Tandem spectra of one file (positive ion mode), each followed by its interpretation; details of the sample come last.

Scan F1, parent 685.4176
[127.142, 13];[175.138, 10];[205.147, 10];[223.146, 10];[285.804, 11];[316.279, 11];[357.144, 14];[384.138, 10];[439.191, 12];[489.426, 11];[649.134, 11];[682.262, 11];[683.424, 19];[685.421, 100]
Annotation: Best ion formula, uncertain: C35H67KO8P+. This ion alone may not settle the call. RT = 12.9 min

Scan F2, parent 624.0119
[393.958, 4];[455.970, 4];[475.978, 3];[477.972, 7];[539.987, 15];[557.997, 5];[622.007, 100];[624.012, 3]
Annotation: Reads as inorganic or metal-containing ion. RT = 13.2 min

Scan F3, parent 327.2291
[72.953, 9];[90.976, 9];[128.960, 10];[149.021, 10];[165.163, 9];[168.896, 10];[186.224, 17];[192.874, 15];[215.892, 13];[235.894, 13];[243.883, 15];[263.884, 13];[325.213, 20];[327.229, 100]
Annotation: Best ion formula, uncertain: C22H31O2+. This scan alone may not settle the call. RT = 13.7 min

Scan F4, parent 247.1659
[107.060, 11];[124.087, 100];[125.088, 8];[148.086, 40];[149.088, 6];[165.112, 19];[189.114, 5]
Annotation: Best ion formula, uncertain: C12H19N6+. RT = 16.3 min.
Peak assignments: m/z 107.060 C6H7N2+ | m/z 124.087 C6H10N3+ | m/z 148.086 C8H10N3+ | m/z 165.112 C8H13N4+ | m/z 189.114 C10H13N4+

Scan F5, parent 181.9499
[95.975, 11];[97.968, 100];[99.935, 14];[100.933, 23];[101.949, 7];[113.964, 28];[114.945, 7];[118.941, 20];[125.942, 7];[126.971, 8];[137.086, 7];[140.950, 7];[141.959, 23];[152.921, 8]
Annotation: Reads as inorganic or metal-containing ion. RT = 16.7 min

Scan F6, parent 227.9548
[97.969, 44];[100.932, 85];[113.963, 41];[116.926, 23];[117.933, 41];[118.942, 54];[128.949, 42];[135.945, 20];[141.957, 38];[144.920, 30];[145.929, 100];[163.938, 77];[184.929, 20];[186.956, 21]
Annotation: Neutral losses: CH2O2 + H2O to 163.938. RT = 16.9 min

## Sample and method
Instrument: maXis
Run type: blank
Method: organic extract, maXis
Project: Human dataset
